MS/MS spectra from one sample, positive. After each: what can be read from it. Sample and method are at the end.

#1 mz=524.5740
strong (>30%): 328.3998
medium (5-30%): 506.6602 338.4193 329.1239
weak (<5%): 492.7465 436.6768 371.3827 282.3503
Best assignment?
Ion formula C35H74NO+; adduct and structure open. A better scan would help confirm this. Some main peaks are unassigned, so the spectrum may be mixed. tR 72.5 min.

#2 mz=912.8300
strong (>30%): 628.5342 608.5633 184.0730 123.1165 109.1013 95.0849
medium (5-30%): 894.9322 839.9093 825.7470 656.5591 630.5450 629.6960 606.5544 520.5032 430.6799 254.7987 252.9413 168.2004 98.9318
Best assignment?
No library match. No formula scored well. Low-mass fragments fit 123.1165 C9H15+, 109.1013 C8H13+, 95.0849 C7H11+. tR 72.4 min.

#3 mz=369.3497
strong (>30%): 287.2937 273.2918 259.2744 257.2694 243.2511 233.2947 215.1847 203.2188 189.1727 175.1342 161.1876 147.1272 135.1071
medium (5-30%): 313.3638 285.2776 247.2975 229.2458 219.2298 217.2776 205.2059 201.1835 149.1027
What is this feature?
Ion formula C27H45+; adduct and structure open. A better scan would help confirm this. Some main peaks are unassigned, so the spectrum may be mixed. tR 72.9 min.

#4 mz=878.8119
strong (>30%): 605.6549 [C42H85O+] 579.6440 [C40H83O+] 577.6461
medium (5-30%): 861.9318 607.6640 578.6179 551.6043
weak (<5%): 861.2529 633.7260 606.5381 604.8232 580.8055 549.6901
Annotation?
Ion formula C55H108NO6+; adduct and structure open. Class: Glycerolipids. A better scan would help confirm this. tR 72.4 min.

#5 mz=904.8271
strong (>30%): 631.6901 605.6785 603.6683
medium (5-30%): 887.9469 633.7686 607.6343 [C41H83O2+] 604.7281 579.6779 577.6342
weak (<5%): 870.0260 661.7256 659.8329 632.3450 606.3329 580.6433 578.7711 575.6335 551.6823 549.6008 521.6773
Identity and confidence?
Ion formula probably C57H110NO6+. tR 72.5 min.

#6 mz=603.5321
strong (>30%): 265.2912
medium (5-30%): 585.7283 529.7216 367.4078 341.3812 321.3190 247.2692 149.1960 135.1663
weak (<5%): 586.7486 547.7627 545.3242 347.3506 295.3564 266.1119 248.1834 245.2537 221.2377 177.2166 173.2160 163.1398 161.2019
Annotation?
Ion formula probably C39H71O4+. tR 72.6 min.

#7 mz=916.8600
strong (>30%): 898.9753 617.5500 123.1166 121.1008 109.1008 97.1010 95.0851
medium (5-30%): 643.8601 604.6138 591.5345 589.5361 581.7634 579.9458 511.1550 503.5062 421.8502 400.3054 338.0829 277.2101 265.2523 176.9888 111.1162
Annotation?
Ion formula probably C59H112NO5+. What was isolated is the M+2 isotope of that ion. tR 72.9 min.

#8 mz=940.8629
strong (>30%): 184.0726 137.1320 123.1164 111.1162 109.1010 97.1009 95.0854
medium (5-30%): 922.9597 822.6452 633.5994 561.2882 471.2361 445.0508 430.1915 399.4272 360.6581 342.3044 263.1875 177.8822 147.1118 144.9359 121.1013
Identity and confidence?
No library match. No formula scored well. Low-mass fragments fit 147.1118 C6H15N2O2+, 137.1320 C10H17+, 123.1164 C9H15+, 121.1013 C9H13+, 111.1162 C8H15+, 109.1010 C8H13+, 97.1009 C7H13+, 95.0854 C7H11+. tR 72.9 min.

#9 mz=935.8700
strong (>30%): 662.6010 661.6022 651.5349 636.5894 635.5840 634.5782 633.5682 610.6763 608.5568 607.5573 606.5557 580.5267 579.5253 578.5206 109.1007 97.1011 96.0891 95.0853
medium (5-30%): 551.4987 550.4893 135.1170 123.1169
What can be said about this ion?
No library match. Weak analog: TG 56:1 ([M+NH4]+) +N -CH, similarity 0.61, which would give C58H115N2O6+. No formula scored well. Low-mass fragments fit 135.1170 C10H15+, 123.1169 C9H15+, 109.1007 C8H13+, 97.1011 C7H13+, 95.0853 C7H11+. tR 72.8 min.

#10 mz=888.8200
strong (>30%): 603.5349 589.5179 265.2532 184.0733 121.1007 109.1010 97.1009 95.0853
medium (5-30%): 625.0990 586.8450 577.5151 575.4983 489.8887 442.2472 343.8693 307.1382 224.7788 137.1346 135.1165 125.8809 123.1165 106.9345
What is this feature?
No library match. No formula scored well. Low-mass fragments fit 135.1165 C10H15+, 123.1165 C9H15+, 121.1007 C9H13+, 109.1010 C8H13+, 97.1009 C7H13+, 95.0853 C7H11+. tR 72.4 min.

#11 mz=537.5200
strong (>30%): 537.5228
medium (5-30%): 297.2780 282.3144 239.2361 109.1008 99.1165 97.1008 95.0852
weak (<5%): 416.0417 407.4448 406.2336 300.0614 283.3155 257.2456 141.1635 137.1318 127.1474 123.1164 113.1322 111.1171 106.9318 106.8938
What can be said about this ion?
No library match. No formula scored well. Low-mass fragments fit 141.1635 C10H21+, 137.1318 C10H17+, 127.1474 C9H19+, 123.1164 C9H15+, 113.1322 C8H17+, 111.1171 C8H15+, 109.1008 C8H13+, 99.1165 C7H15+, 97.1008 C7H13+, 95.0852 C7H11+. tR 72.6 min.

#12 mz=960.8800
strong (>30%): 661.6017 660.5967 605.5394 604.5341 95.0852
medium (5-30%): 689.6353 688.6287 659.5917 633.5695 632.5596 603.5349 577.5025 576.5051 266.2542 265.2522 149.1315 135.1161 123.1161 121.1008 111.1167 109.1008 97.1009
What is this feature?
Ion formula probably C61H116NO6+. What was isolated is the M+2 isotope of that ion. tR 72.8 min.

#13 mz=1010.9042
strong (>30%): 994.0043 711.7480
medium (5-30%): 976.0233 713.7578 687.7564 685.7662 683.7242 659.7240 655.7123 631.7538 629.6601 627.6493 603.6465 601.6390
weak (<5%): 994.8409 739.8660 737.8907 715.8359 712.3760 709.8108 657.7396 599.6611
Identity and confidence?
Ion formula C65H120NO6+; adduct and structure open. A better scan would help confirm this. Some main peaks are unassigned, so the spectrum may be mixed. tR 73.0 min.

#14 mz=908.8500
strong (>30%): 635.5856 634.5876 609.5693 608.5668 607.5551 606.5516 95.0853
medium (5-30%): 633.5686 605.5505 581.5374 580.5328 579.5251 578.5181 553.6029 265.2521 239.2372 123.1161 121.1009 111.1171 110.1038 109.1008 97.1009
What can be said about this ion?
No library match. No formula scored well. Low-mass fragments fit 123.1161 C9H15+, 121.1009 C9H13+, 111.1171 C8H15+, 109.1008 C8H13+, 97.1009 C7H13+, 95.0853 C7H11+. tR 72.9 min.

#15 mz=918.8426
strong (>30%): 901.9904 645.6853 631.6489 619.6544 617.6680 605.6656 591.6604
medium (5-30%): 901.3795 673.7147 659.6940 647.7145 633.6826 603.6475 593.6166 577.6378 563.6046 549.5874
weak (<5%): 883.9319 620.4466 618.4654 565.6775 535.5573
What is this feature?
Ion formula probably C58H112NO6+. tR 72.5 min.

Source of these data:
Sample origin: Homo sapiens
Instrument: LTQ Orbitrap Velos
This injection: method: lipidomics LC-MS/MS positive mode, HSS T3 column, LTQ Orbitrap Velos; material: primary human airway epithelial cells; time: 24 h; treatment: icMERS-CoV infection
Dataset: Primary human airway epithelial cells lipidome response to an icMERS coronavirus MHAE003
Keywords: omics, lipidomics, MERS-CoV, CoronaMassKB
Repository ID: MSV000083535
